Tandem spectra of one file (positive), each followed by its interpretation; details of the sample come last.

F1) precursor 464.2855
81.0701  25 (C6H9+) | 85.0652  18 (C5H9O+) | 93.0701  27 (C7H9+) | 95.0492  23 (C6H7O+) | 95.0856  37 (C7H11+) | 97.0647  16 (C6H9O+) | 105.0701  22 (C8H9+) | 107.0856  34 (C8H11+) | 109.0648  20 (C7H9O+) | 109.1013  34 (C8H13+) | 111.0806  14 (C7H11O+) | 115.0755  100 (C6H11O2+) | 119.0856  32 (C9H11+) | 121.1015  28 (C9H13+) | 123.0806  14 (C8H11O+) | 123.1167  16 (C9H15+) | 129.0183  21 (C5H5O4+) | 131.0856  19 (C10H11+) | 133.1012  33 (C10H13+) | 135.0808  17 (C9H11O+) | 135.1169  16 (C10H15+) | 145.1013  28 | 147.1168  16 (C11H15+) | 157.1015  17 (C12H13+) | 159.1173  23 (C12H15+) | 161.1329  14 (C12H17+) | 171.1172  15 (C13H15+) | 173.0963  14 (C12H13O+) | 173.1316  17 | 175.1113  14 (C12H15O+) | 183.1168  14 (C14H15+) | 185.0810  16 (C9H13O4+) | 261.1855  21 | 351.2319  14 | 369.2433  22 | 429.2685  15
What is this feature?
Best ion formula, uncertain: C22H42NO9+. (p = 0.64). Elutes at 10.1 min.

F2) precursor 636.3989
85.1013  16 (C6H13+) | 87.0442  4 (C4H7O2+) | 89.0598  100 (C4H9O2+) | 97.1013  4 (C7H13+) | 117.0911  7 (C6H13O2+) | 133.0860  56 (C6H13O3+) | 177.1123  17 (C8H17O4+) | 221.1386  4 (C10H21O5+) | 257.2477  11 (C16H33O2+) | 301.2740  7 (C18H37O3+) | 371.2281  8 (C16H35O9+) | 539.4158  39 (C28H59O9+ (loss of H3NO3S)) | 556.4424  19
What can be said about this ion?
Likely CCCCCCCCCCCCOCCOCCOCCOCCOCCOCCOCCOCCOS(=O)(=O)O or a close isomer (C28H58O12S, [M+NH4]+). (p = 0.72). Elutes at 10.0 min.
Ranked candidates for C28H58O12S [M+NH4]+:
- 72% CCCCCCCCCCCCOCCOCCOCCOCCOCCOCCOCCOCCOS(=O)(=O)O
- 28% something else

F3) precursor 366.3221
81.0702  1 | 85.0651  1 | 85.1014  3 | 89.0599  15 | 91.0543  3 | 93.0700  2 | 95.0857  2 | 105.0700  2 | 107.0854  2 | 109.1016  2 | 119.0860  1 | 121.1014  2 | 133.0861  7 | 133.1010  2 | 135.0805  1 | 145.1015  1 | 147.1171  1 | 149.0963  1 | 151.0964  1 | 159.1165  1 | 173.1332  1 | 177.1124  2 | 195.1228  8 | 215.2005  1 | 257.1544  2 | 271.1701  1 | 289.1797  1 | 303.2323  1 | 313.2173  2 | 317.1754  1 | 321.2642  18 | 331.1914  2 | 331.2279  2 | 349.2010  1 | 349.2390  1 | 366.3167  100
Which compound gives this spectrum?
Losses from the precursor: C2H7N to 321.2642. Low-mass fragments fit 159.1165 C12H15+, 151.0964 C6H15O4+, 149.0963 C10H13O+, 147.1171 C11H15+, 135.0805 C9H11O+, 133.1010 C10H13+, 133.0861 C6H13O3+, 121.1014 C9H13+, 119.0860 C9H11+, 109.1016 C8H13+, 107.0854 C8H11+, 105.0700 C8H9+, 95.0857 C7H11+, 93.0700 C7H9+, 91.0543 C7H7+, 89.0599 C4H9O2+, 85.1014 C6H13+, 85.0651 C5H9O+, 81.0702 C6H9+. Elutes at 10.1 min.

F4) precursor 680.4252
85.1014  16 (C6H13+) | 87.0443  7 (C4H7O2+) | 89.0599  100 (C4H9O2+) | 97.1014  4 (C7H13+) | 117.0911  8 (C6H13O2+) | 133.0861  53 (C6H13O3+) | 177.1124  17 (C8H17O4+) | 257.2477  9 (C16H33O2+) | 301.2742  7 (C18H37O3+) | 415.2544  5 (C18H39O10+) | 583.4429  24 (C30H63O10+ (loss of H3NO3S)) | 600.4694  18
Which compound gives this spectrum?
Tentatively CCCCCCCCCCCCOCCOCCOCCOCCOCCOCCOCCOCCOCCOS(=O)(=O)O or a related isomer (C30H62O13S, [M+NH4]+). (p = 0.53). Elutes at 10.1 min.
Ranked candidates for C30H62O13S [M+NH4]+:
- 53% CCCCCCCCCCCCOCCOCCOCCOCCOCCOCCOCCOCCOCCOS(=O)(=O)O
- 47% something else

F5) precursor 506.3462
81.0702  29 (C6H9+) | 83.0857  30 (C6H11+) | 93.0699  29 (C7H9+) | 95.0855  32 (C7H11+) | 97.0651  16 (C6H9O+) | 105.0698  20 (C8H9+) | 107.0856  32 (C8H11+) | 109.0650  20 (C7H9O+) | 109.1012  32 (C8H13+) | 111.0442  30 (C6H7O2+) | 111.0805  18 (C7H11O+) | 115.0755  38 (C6H11O2+) | 119.0858  21 (C9H11+) | 121.1012  30 (C9H13+) | 123.0805  18 (C8H11O+) | 123.1165  19 (C9H15+) | 125.0966  17 (C8H13O+) | 129.0550  19 (C6H9O3+) | 129.0910  25 (C7H13O2+) | 131.0856  17 (C10H11+) | 133.1015  23 (C10H13+) | 135.0806  21 (C9H11O+) | 135.1169  17 (C10H15+) | 139.1117  17 (C9H15O+) | 143.0707  36 (C7H11O3+) | 145.1012  21 | 147.1171  23 (C11H15+) | 149.0962  16 (C10H13O+) | 157.1015  21 (C12H13+) | 161.0810  35 (C7H13O4+) | 171.1171  18 (C13H15+) | 197.1309  21 | 283.2020  18 | 293.2958  17 | 471.2775  17 | 506.3449  100 (C27H49NNaO6+ precursor)
What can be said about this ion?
Best ion formula, uncertain: C27H49NNaO6+. This ion alone may not settle the call. (p = 0.87). Elutes at 10.0 min.

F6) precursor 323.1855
81.0701  77 (C6H9+) | 93.0700  45 (C7H9+) | 95.0857  91 (C7H11+) | 105.0700  48 (C8H9+) | 107.0856  61 (C8H11+) | 109.0650  36 (C7H9O+) | 109.1013  88 (C8H13+) | 111.0805  36 (C7H11O+) | 119.0856  66 (C9H11+) | 121.1013  68 (C9H13+) | 123.0805  41 (C8H11O+) | 123.1167  41 (C9H15+) | 133.1013  67 (C10H13+) | 135.0806  44 (C9H11O+) | 135.1169  44 (C10H15+) | 137.0961  41 (C9H13O+) | 143.0858  38 (C11H11+) | 145.1013  67 | 147.1168  42 (C11H15+) | 149.0964  35 (C10H13O+) | 157.1016  36 (C12H13+) | 159.1172  42 (C12H15+) | 161.0963  37 (C11H13O+) | 171.1168  41 (C13H15+) | 175.1120  36 (C12H15O+) | 185.1327  37 (C14H17+) | 189.0911  45 (C12H13O2+) | 200.1728  100 | 231.1389  40 (C15H19O2+ (loss of C3H8O3)) | 231.1748  46 (C16H23O+ (loss of C2H4O4)) | 245.1541  73 (C16H21O2+ (loss of C2H6O3)) | 273.1852  41 | 277.1804  79 (C17H25O3+ (loss of CH2O2)) | 287.2007  44 | 291.1964  40 | 305.2112  77
Annotation?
Best ion formula, uncertain: C18H27O5+. (p = 0.88). Elutes at 10.0 min.

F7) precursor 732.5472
97.0649  8 (C6H9O+) | 99.0804  6 (C6H11O+) | 101.0961  7 (C6H13O+) | 115.0755  25 (C6H11O2+) | 117.0911  100 (C6H13O2+) | 175.1331  40 (C9H19O3+) | 233.1747  16 (C12H25O4+)
Best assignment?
[M+NH4]+ of C36H74O13; best candidate, uncertain: PPG (12), CC(O)COC(C)COC(C)COC(C)COC(C)COC(C)COC(C)COC(C)COC(C)COC(C)COC(C)COC(C)CO. (p = 0.67). Elutes at 10.0 min.
Ranked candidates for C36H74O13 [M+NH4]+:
- 67% PPG (12), CC(O)COC(C)COC(C)COC(C)COC(C)COC(C)COC(C)COC(C)COC(C)COC(C)COC(C)COC(C)CO
- 5% OCCCOCCCOCCCOCCCOCCCOCCCOCCCOCCCOCCCOCCCOCCCOCCCO
- 28% something else

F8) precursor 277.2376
85.1014  21 (C6H13+ (piece *CCCCCC)) | 89.0599  100 | 107.0704  4 (C4H11O3+ (piece *OCCOCCO)) | 133.0861  20 | 151.0967  28 (C6H15O4+ (piece *OCCOCCOCCO))
What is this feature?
Likely 2-[2-(2-nonoxyethoxy)ethoxy]ethanol, CCCCCCCCCOCCOCCOCCO (C15H32O4, [M+H]+). (p = 0.73). Elutes at 10.1 min.
Ranked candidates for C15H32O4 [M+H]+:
- 73% 2-[2-(2-nonoxyethoxy)ethoxy]ethanol, CCCCCCCCCOCCOCCOCCO
- 3% 2-[2-[2-(2-methyloctoxy)ethoxy]ethoxy]ethanol, CCCCCCC(C)COCCOCCOCCO
- 24% something else

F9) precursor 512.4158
85.1014  16 (C6H13+) | 87.0442  4 (C4H7O2+) | 89.0599  100 (C4H9O2+) | 97.1013  5 (C7H13+) | 101.0599  11 (C5H9O2+) | 117.0913  5 (C6H13O2+) | 133.0861  56 (C6H13O3+) | 177.1124  15 (C8H17O4+) | 257.2478  8 (C16H33O2+) | 301.2740  5 | 327.2016  7 (C14H31O8+) | 495.3902  12 (C26H55O8+ (loss of NH3))
What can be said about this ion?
Tentatively Dodecylheptaglycol, CCCCCCCCCCCCOCCOCCOCCOCCOCCOCCOCCO or a related isomer (C26H54O8, [M+NH4]+). (p = 0.69). Elutes at 10.0 min.
Ranked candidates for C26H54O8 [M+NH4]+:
- 69% Dodecylheptaglycol, CCCCCCCCCCCCOCCOCCOCCOCCOCCOCCOCCO
- 31% something else

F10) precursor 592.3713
85.1014  16 (C6H13+) | 89.0599  100 (C4H9O2+) | 97.1013  4 (C7H13+) | 117.0912  5 (C6H13O2+) | 133.0861  58 (C6H13O3+) | 177.1124  16 (C8H17O4+) | 257.2478  9 (C16H33O2+) | 301.2740  7 (C18H37O3+) | 327.2018  12 (C14H31O8+) | 495.3899  47 (C26H55O8+ (loss of H3NO3S)) | 512.4160  14
Annotation?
Tentatively CCCCCCCCCCCCOCCOCCOCCOCCOCCOCCOCCOS(=O)(=O)O or a related isomer (C26H54O11S, [M+NH4]+). (p = 0.57). Elutes at 10.0 min.
Ranked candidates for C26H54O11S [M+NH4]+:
- 57% CCCCCCCCCCCCOCCOCCOCCOCCOCCOCCOCCOS(=O)(=O)O
- 43% something else

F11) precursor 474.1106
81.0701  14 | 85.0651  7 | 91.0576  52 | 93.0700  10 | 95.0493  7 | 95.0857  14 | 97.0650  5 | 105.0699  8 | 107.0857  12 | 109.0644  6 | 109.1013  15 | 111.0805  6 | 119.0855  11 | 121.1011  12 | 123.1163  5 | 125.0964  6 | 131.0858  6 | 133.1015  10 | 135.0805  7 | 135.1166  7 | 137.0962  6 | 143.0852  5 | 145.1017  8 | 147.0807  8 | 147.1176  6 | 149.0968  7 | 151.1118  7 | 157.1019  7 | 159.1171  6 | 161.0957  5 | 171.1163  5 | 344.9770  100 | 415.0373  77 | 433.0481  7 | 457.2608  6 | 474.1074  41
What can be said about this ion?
Losses from the precursor: C3H9N to 415.0373. Low-mass fragments fit 159.1171 C12H15+, 151.1118 C10H15O+, 143.0852 C11H11+, 137.0962 C9H13O+, 135.1166 C10H15+, 135.0805 C9H11O+, 133.1015 C10H13+, 131.0858 C10H11+, 125.0964 C8H13O+, 121.1011 C9H13+, 119.0855 C9H11+, 111.0805 C7H11O+, 109.1013 C8H13+, 109.0644 C7H9O+, 107.0857 C8H11+, 105.0699 C8H9+, 97.0650 C6H9O+, 95.0857 C7H11+, 95.0493 C6H7O+, 93.0700 C7H9+, 85.0651 C5H9O+, 81.0701 C6H9+. Elutes at 10.0 min.

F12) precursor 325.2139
81.0701  8 (C6H9+) | 82.9895  13 (H4O3P+) | 93.0700  5 (C7H9+) | 95.0856  9 (C7H11+) | 99.0806  5 (C6H11O+) | 105.0702  4 (C8H9+) | 107.0857  7 (C8H11+) | 109.1013  7 (C8H13+) | 119.0857  5 (C9H11+) | 121.1014  8 (C9H13+) | 123.0206  12 (C3H8O3P+) | 131.0865  5 (C10H11+) | 131.1068  100 (C7H15O2+) | 133.1013  6 (C10H13+) | 145.1013  5 | 147.1168  4 (C11H15+) | 159.1167  4 (C12H15+) | 213.0889  84 (C7H18O5P+) | 251.1433  24 | 293.1543  6 | 307.1713  5
Annotation?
Best ion formula, uncertain: C15H34O5P+. (p = 0.78). Elutes at 10.1 min.

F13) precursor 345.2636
79.0545  24 (C6H7+) | 81.0701  56 (C6H9+) | 83.0857  23 (C6H11+) | 85.1014  57 (C6H13+) | 93.0700  41 (C7H9+) | 95.0493  20 (C6H7O+) | 95.0856  80 (C7H11+) | 97.1013  18 (C7H13+) | 105.0700  30 (C8H9+) | 107.0857  46 (C8H11+) | 109.1013  39 (C8H13+) | 113.0963  69 (C7H13O+) | 119.0857  31 (C9H11+) | 121.1013  67 (C9H13+) | 123.1170  17 (C9H15+) | 125.0962  21 (C8H13O+) | 131.0857  25 (C10H11+) | 133.1013  32 (C10H13+) | 135.1168  22 (C10H15+) | 139.1120  53 (C9H15O+) | 145.1014  28 | 147.1169  41 (C11H15+) | 149.0965  31 (C10H13O+) | 157.1016  21 (C12H13+) | 159.1170  18 (C12H15+) | 161.0964  20 (C11H13O+) | 165.1277  41 (C11H17O+) | 173.1323  22 (C13H17+) | 183.1380  21 (C11H19O2+) | 185.1171  27 (C10H17O3+) | 193.1221  24 | 277.2167  100 (C18H29O2+ (loss of CH8O3)) | 295.2276  37 (C18H31O3+ (loss of CH6O2)) | 309.2438  55 | 313.1798  22 | 327.1947  28
What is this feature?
A weak lead: FA 18:1;O3 methyl ester, C19H36O5, [M+H]+. (p = 0.53). Elutes at 10.2 min.

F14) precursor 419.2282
115.0755  100 (C6H11O2+) | 129.0184  45 (C5H5O4+) | 139.0027  12 | 157.0134  22 (C6H5O5+) | 185.0812  18 (C9H13O4+) | 217.0347  4 (C8H9O7+) | 250.1524  4 | 278.1472  10 | 370.1952  5
Identity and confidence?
Tentatively CCCCOC(=O)COC(=O)CC(O)(CC(=O)OCCCC)C(=O)OCCCC or a related isomer (C20H34O9, [M+H]+). (p = 0.51). Elutes at 10.1 min.

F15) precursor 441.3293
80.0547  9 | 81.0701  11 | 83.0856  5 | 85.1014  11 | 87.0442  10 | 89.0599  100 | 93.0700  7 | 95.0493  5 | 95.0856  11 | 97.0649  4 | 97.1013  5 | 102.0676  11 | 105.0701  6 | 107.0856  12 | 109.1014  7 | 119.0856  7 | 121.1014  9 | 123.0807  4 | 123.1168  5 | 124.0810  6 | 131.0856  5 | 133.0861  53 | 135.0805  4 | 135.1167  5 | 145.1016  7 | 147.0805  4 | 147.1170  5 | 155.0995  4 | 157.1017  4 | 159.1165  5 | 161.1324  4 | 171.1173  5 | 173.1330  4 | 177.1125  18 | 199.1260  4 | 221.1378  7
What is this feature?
Low-mass fragments fit 133.0861 C6H13O3+, 123.1168 C9H15+, 121.1014 C9H13+, 119.0856 C9H11+, 109.1014 C8H13+, 107.0856 C8H11+, 105.0701 C8H9+, 95.0856 C7H11+, 95.0493 C6H7O+, 93.0700 C7H9+, 89.0599 C4H9O2+, 87.0442 C4H7O2+, 85.1014 C6H13+, 83.0856 C6H11+, 81.0701 C6H9+. Elutes at 10.2 min.

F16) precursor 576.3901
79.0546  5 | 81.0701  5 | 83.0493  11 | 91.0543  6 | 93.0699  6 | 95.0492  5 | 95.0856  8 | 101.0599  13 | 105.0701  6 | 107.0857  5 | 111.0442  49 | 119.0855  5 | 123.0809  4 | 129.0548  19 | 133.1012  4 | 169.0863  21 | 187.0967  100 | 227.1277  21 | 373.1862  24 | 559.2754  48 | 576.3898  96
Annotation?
Low-mass fragments fit 169.0863 C9H13O3+, 129.0548 C6H9O3+, 119.0855 C9H11+, 111.0442 C6H7O2+, 107.0857 C8H11+, 105.0701 C8H9+, 101.0599 C5H9O2+, 95.0856 C7H11+, 95.0492 C6H7O+, 93.0699 C7H9+, 91.0543 C7H7+, 83.0493 C5H7O+, 81.0701 C6H9+, 79.0546 C6H7+. Elutes at 10.1 min.

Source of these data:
Source given for the study: environmental samples
MS platform: Q Exactive
Study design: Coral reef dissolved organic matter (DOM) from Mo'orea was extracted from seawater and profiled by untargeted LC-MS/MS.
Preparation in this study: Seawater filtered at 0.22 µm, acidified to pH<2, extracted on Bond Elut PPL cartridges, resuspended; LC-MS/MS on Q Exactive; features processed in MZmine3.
Material: seawater DOM (PPL extract)
Method: Q Exactive LC-MS/MS, PPL extract
Setting: coral reef, Mo'orea
Title: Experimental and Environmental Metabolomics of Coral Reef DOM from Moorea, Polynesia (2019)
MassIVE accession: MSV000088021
